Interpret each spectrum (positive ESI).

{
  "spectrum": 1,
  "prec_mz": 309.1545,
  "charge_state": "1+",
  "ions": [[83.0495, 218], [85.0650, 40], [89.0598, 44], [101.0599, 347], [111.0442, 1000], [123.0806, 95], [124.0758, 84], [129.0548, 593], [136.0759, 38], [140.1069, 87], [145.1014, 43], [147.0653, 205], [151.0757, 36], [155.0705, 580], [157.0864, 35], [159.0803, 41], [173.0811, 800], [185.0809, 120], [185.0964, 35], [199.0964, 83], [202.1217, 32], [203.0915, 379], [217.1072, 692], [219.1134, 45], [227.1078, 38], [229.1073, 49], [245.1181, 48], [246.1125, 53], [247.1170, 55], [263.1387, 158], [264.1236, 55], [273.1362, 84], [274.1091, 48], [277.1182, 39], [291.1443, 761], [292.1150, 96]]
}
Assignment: [M+H]+ of C13H24O8; a weak lead is O=C(CCCCC(=O)OCC(O)CO)OCCOCCO or something close to it. Estimated probability 0.51. Observed at 3.6 min.
Peak assignments: m/z 83.0495 C5H7O+ | m/z 85.0650 C5H9O+ | m/z 89.0598 C4H9O2+ | m/z 101.0599 C5H9O2+ | m/z 111.0442 C6H7O2+ | m/z 123.0806 C8H11O+ | m/z 129.0548 C6H9O3+ | m/z 145.1014 C11H13+ | m/z 147.0653 C6H11O4+ | m/z 155.0705 C8H11O3+ | m/z 159.0803 C11H11O+ | m/z 173.0811 C8H13O4+ | m/z 199.0964 C10H15O4+ | m/z 203.0915 C9H15O5+ | m/z 217.1072 C10H17O5+ (loss of C3H8O3) | m/z 229.1073 C11H17O5+ (loss of C2H8O3) | m/z 247.1170 C11H19O6+ (loss of C2H6O2) | m/z 291.1443 C13H23O7+ (loss of H2O)
Structure candidates for C13H24O8 [M+H]+, most likely first: O=C(CCCCC(=O)OCC(O)CO)OCCOCCO (0.27) | not listed (0.73)

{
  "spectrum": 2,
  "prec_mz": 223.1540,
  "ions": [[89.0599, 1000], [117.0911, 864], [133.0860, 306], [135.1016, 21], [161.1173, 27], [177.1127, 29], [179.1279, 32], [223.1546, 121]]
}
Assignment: Tentatively 3,6,9,12-Tetraoxatetradecan-1-ol, CCOCCOCCOCCOCCO (C10H22O5, [M+H]+). Likely class: Organooxygen compounds. Estimated probability 0.56. Observed at 3.6 min.
Peak assignments: m/z 89.0599 C4H9O2+ | m/z 117.0911 C6H13O2+ | m/z 133.0860 C6H13O3+ (loss of C4H10O2) | m/z 223.1546 C10H23O5+ precursor
Structure candidates for C10H22O5 [M+H]+, most likely first: 3,6,9,12-Tetraoxatetradecan-1-ol, CCOCCOCCOCCOCCO (0.56) | not listed (0.44)

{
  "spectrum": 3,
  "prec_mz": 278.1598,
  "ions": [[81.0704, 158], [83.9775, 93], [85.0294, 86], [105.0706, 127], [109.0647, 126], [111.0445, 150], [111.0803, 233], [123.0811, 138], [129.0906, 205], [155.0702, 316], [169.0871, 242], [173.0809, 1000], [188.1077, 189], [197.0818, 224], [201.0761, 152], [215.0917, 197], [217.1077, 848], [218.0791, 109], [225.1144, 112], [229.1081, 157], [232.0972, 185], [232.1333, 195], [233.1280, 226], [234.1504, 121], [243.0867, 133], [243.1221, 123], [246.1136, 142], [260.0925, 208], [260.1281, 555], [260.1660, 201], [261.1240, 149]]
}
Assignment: Mass differences fit H2O + NH3 to 243.1221. By mass alone: 173.0809 C8H13O4+, 123.0811 C8H11O+, 111.0803 C7H11O+, 81.0704 C6H9+. No confident formula. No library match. Observed at 3.6 min.

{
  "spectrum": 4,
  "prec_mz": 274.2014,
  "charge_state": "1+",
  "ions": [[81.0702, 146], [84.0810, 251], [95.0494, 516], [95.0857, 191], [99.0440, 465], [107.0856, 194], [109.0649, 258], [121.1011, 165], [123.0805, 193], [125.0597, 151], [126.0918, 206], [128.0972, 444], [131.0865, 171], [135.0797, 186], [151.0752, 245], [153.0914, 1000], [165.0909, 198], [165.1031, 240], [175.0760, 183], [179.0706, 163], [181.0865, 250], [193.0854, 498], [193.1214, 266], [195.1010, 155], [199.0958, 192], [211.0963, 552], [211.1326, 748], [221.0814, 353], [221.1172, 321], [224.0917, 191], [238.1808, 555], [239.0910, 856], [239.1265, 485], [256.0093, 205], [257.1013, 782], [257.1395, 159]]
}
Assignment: Ion formula C14H28NO4+; adduct and structure open. A better scan would help confirm this. Observed at 3.7 min.

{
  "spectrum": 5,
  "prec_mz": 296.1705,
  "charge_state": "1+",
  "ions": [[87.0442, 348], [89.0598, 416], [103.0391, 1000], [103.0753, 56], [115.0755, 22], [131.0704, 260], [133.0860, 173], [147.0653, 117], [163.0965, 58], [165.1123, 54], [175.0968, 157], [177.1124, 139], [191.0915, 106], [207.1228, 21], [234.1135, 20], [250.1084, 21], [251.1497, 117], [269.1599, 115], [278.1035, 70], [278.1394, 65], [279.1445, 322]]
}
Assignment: Tentatively 1,4,7,10,13,16-hexaoxacyclooctadecan-2-one, O=C1COCCOCCOCCOCCOCCO1 (C12H22O7, [M+NH4]+). Estimated probability 0.66. Observed at 3.7 min.
Peak assignments: m/z 87.0442 C4H7O2+ | m/z 89.0598 C4H9O2+ | m/z 103.0391 C4H7O3+ | m/z 103.0753 C5H11O2+ | m/z 131.0704 C6H11O3+ | m/z 133.0860 C6H13O3+ | m/z 147.0653 C6H11O4+ | m/z 163.0965 C7H15O4+ | m/z 165.1123 C7H17O4+ | m/z 175.0968 C8H15O4+ | m/z 177.1124 C8H17O4+ | m/z 191.0915 C8H15O5+ | m/z 251.1497 C11H23O6+ (loss of CH3NO) | m/z 269.1599 C11H25O7+ (loss of HCN) | m/z 279.1445 C12H23O7+ (loss of NH3)
Structure candidates for C12H22O7 [M+NH4]+, most likely first: 1,4,7,10,13,16-hexaoxacyclooctadecan-2-one, O=C1COCCOCCOCCOCCOCCO1 (0.66) | not listed (0.34)

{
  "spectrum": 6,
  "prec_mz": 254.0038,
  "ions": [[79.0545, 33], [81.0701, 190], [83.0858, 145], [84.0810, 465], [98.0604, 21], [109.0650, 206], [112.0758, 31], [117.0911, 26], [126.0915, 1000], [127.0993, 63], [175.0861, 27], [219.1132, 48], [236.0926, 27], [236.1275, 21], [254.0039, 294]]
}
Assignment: No confident formula. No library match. Observed at 3.8 min.

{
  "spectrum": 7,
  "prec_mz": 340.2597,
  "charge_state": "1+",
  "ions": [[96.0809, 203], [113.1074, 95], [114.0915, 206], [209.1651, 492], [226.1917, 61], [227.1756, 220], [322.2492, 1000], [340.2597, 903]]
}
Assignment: Likely O=C1CCCCCNC(=O)CCCCCNC(=O)CCCCCN1 (C18H33N3O3, [M+H]+). Likely class: Lactams. Estimated probability 0.75. Observed at 3.8 min.
Peak assignments: m/z 96.0809 C6H10N+ | m/z 113.1074 C6H13N2+ | m/z 114.0915 C6H12NO+ | m/z 209.1651 C12H21N2O+ | m/z 226.1917 C12H24N3O+ | m/z 227.1756 C12H23N2O2+ | m/z 322.2492 C18H32N3O2+ (loss of H2O) | m/z 340.2597 C18H34N3O3+ precursor
Structure candidates for C18H33N3O3 [M+H]+, most likely first: O=C1CCCCCNC(=O)CCCCCNC(=O)CCCCCN1 (0.75) | not listed (0.25)

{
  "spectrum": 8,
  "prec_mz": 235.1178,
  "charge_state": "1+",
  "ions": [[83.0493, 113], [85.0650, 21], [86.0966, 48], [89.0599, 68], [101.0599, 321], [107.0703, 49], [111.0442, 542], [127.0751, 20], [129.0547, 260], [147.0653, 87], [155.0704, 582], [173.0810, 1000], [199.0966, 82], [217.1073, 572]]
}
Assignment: Tentatively 6-[2-(2-hydroxyethoxy)ethoxy]-6-oxohexanoic acid, O=C(O)CCCCC(=O)OCCOCCO (C10H18O6, [M+H]+). Likely class: Hydroxy acids and derivatives. Estimated probability 0.53. Observed at 3.8 min.
Peak assignments: m/z 83.0493 C5H7O+ | m/z 89.0599 C4H9O2+ | m/z 101.0599 C5H9O2+ | m/z 107.0703 C4H11O3+ | m/z 111.0442 C6H7O2+ | m/z 129.0547 C6H9O3+ | m/z 147.0653 C6H11O4+ (loss of C4H8O2) | m/z 155.0704 C8H11O3+ (loss of C2H8O3) | m/z 173.0810 C8H13O4+ (loss of C2H6O2) | m/z 199.0966 C10H15O4+ (loss of 2 H2O) | m/z 217.1073 C10H17O5+ (loss of H2O)
Structure candidates for C10H18O6 [M+H]+, most likely first: 6-[2-(2-hydroxyethoxy)ethoxy]-6-oxohexanoic acid, O=C(O)CCCCC(=O)OCCOCCO (0.53) | bis(2-hydroxyethyl) hexanedioate, O=C(CCCCC(=O)OCCO)OCCO (0.18) | not listed (0.29)

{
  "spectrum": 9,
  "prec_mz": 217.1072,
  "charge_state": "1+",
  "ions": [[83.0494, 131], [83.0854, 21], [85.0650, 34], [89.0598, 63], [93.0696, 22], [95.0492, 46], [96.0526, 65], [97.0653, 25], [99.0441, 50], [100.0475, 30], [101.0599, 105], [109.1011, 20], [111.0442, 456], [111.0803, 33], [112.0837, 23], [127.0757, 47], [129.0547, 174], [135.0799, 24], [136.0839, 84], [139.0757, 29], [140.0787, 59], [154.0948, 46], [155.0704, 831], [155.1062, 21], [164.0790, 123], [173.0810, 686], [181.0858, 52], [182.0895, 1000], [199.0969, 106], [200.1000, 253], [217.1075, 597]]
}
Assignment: Likely formula C10H16O5 ([M+H]+, ion C10H17O5+). A better scan would help confirm this. Estimated probability 0.73. Observed at 3.9 min.
Peak assignments: m/z 83.0494 C5H7O+ | m/z 89.0598 C4H9O2+ | m/z 95.0492 C6H7O+ | m/z 99.0441 C5H7O2+ | m/z 101.0599 C5H9O2+ | m/z 111.0442 C6H7O2+ | m/z 127.0757 C7H11O2+ (loss of C3H6O3) | m/z 129.0547 C6H9O3+ (loss of C4H8O2) | m/z 155.0704 C8H11O3+ (loss of C2H6O2) | m/z 173.0810 C8H13O4+ (loss of C2H4O) | m/z 181.0858 C10H13O3+ (loss of 2 H2O) | m/z 199.0969 C10H15O4+ (loss of H2O) | m/z 217.1075 C10H17O5+ precursor
Structure candidates, most likely first: Lactone G (AA-DEG), O=C1CCCCC(=O)OCCOCCO1 as [M+H]+ (0.11) | bis(2-hydroxyethyl) hexanedioate, O=C(CCCCC(=O)OCCO)OCCO as [M+H-H2O]+ (0.03) | not listed (0.86)

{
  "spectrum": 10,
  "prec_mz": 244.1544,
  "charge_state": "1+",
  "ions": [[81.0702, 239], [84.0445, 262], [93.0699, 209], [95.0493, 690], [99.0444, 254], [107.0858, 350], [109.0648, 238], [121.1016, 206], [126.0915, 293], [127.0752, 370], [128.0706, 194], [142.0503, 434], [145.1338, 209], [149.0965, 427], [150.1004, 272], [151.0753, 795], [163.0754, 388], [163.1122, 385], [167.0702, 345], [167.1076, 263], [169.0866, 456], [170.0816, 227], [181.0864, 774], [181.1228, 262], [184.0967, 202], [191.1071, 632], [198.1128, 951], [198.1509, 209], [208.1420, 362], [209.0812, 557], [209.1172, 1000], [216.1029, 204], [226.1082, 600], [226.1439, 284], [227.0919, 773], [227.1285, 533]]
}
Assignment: Ion formula C12H22NO4+; adduct and structure open. A better scan would help confirm this. Estimated probability 0.98. Observed at 3.9 min.
Peak assignments: m/z 81.0702 C6H9+ | m/z 93.0699 C7H9+ | m/z 95.0493 C6H7O+ | m/z 99.0444 C5H7O2+ | m/z 107.0858 C8H11+ | m/z 109.0648 C7H9O+ | m/z 121.1016 C9H13+ | m/z 127.0752 C7H11O2+ | m/z 149.0965 C10H13O+ (loss of C2H9NO3) | m/z 151.0753 C9H11O2+ (loss of C3H11NO2) | m/z 163.0754 C10H11O2+ (loss of C2H11NO2) | m/z 163.1122 C11H15O+ (loss of CH7NO3) | m/z 167.0702 C9H11O3+ (loss of C3H11NO) | m/z 167.1076 C10H15O2+ (loss of C2H7NO2) | m/z 169.0866 C9H13O3+ (loss of C3H9NO) | m/z 170.0816 C8H12NO3+ (loss of C4H10O) | m/z 181.0864 C10H13O3+ (loss of C2H9NO) | m/z 181.1228 C11H17O2+ (loss of CH5NO2) | m/z 184.0967 C9H14NO3+ (loss of C3H8O) | m/z 191.1071 C12H15O2+ (loss of 2 H2O + NH3) | m/z 198.1128 C10H16NO3+ (loss of C2H6O) | m/z 209.1172 C12H17O3+ (loss of H2O + NH3) | m/z 226.1439 C12H20NO3+ (loss of H2O) | m/z 227.1285 C12H19O4+ (loss of NH3)

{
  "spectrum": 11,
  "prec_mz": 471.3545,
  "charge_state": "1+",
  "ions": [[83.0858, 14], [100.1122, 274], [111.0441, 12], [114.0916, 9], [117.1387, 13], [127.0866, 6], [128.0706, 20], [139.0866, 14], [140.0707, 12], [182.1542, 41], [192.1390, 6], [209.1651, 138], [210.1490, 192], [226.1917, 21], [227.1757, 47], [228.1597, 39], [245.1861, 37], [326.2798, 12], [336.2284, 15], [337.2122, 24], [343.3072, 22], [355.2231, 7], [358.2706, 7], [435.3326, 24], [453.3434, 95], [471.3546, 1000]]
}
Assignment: [M+H]+ of C24H46N4O5; a weak lead is NCCCCCCNC(=O)CCCCC(=O)NCCCCCCNC(=O)CCCCC(=O)O or something close to it. Estimated probability 0.52. Observed at 3.9 min.
Peak assignments: m/z 83.0858 C6H11+ | m/z 100.1122 C6H14N+ | m/z 111.0441 C6H7O2+ | m/z 117.1387 C6H17N2+ | m/z 128.0706 C6H10NO2+ | m/z 139.0866 C7H11N2O+ | m/z 140.0707 C7H10NO2+ | m/z 182.1542 C11H20NO+ | m/z 209.1651 C12H21N2O+ | m/z 210.1490 C12H20NO2+ | m/z 226.1917 C12H24N3O+ | m/z 227.1757 C12H23N2O2+ | m/z 228.1597 C12H22NO3+ | m/z 245.1861 C12H25N2O3+ | m/z 326.2798 C18H36N3O2+ | m/z 343.3072 C18H39N4O2+ | m/z 435.3326 C24H43N4O3+ (loss of 2 H2O) | m/z 453.3434 C24H45N4O4+ (loss of H2O) | m/z 471.3546 C24H47N4O5+ precursor
Structure candidates for C24H46N4O5 [M+H]+, most likely first: NCCCCCCNC(=O)CCCCC(=O)NCCCCCCNC(=O)CCCCC(=O)O (0.40) | not listed (0.60)

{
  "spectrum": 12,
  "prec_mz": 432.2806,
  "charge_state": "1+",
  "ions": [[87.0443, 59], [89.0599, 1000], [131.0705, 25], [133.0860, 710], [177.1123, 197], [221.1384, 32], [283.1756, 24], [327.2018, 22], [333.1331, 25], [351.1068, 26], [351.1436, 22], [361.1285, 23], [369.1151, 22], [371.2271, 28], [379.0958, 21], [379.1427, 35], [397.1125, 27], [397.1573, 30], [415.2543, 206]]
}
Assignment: Likely Nonaethylene glycol, OCCOCCOCCOCCOCCOCCOCCOCCOCCO (C18H38O10, [M+NH4]+). Likely class: Organooxygen compounds. Estimated probability 0.87. Observed at 3.9 min.
Peak assignments: m/z 87.0443 C4H7O2+ | m/z 89.0599 C4H9O2+ (piece *CCOCCO) | m/z 133.0860 C6H13O3+ (piece *CCOCCOCCO) | m/z 177.1123 C8H17O4+ (piece *CCOCCOCCOCCO) | m/z 415.2543 C18H39O10+ (loss of NH3)
Structure candidates for C18H38O10 [M+NH4]+, most likely first: Nonaethylene glycol, OCCOCCOCCOCCOCCOCCOCCOCCOCCO (0.87) | not listed (0.13)

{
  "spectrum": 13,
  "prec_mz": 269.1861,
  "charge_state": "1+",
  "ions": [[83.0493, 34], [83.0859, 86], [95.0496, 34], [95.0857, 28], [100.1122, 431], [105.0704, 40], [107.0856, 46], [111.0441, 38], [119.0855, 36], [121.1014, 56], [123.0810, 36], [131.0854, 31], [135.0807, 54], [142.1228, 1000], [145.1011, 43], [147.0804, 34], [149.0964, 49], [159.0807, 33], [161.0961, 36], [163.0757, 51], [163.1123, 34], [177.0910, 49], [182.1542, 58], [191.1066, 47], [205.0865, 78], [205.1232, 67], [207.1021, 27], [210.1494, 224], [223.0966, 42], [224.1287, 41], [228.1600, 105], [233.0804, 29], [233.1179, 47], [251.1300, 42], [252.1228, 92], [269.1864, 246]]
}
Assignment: Ion formula probably C14H25N2O3+. A better scan would help confirm this. Estimated probability 0.74. Observed at 4.0 min.
Peak assignments: m/z 83.0859 C6H11+ | m/z 100.1122 C6H14N+ | m/z 105.0704 C8H9+ | m/z 107.0856 C8H11+ | m/z 121.1014 C9H13+ | m/z 135.0807 C9H11O+ | m/z 142.1228 C8H16NO+ | m/z 145.1011 C11H13+ | m/z 149.0964 C10H13O+ | m/z 177.0910 C11H13O2+ (loss of C3H12N2O) | m/z 182.1542 C11H20NO+ (loss of C3H5NO2) | m/z 191.1066 C12H15O2+ (loss of C2H10N2O) | m/z 205.1232 C13H17O2+ (loss of CH8N2O) | m/z 210.1494 C12H20NO2+ (loss of C2H5NO) | m/z 224.1287 C12H18NO3+ (loss of C2H7N) | m/z 228.1600 C12H22NO3+ (loss of C2H3N) | m/z 269.1864 C14H25N2O3+ precursor

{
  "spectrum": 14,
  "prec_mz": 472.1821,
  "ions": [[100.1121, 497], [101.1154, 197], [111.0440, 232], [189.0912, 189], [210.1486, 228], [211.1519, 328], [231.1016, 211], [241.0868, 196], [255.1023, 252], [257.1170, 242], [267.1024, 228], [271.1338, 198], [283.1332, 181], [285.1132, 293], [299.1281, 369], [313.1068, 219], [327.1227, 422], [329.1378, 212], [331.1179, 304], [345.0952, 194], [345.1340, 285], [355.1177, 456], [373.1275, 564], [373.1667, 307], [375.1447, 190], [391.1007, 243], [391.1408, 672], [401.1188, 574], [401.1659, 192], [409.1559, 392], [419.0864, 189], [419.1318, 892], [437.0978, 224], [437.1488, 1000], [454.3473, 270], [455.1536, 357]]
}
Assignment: Ion formula C21H30NO11+; adduct and structure open. Observed at 4.0 min.

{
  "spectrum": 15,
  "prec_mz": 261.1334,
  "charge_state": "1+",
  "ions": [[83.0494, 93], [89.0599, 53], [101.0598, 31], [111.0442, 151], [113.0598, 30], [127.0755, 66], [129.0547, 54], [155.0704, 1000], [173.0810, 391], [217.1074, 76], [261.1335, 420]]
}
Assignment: Probably not a sample metabolite as such: magnesium adduct ion, MgC12H19N3O2+. Estimated probability 0.65. Observed at 4.0 min.

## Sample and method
Source given for the study: environmental samples
Mass spectrometer: Q Exactive
Material: reef water dissolved organic matter
Setting: coral reef
Project: Moorea2021 Diel PearlJam Recharge
Repository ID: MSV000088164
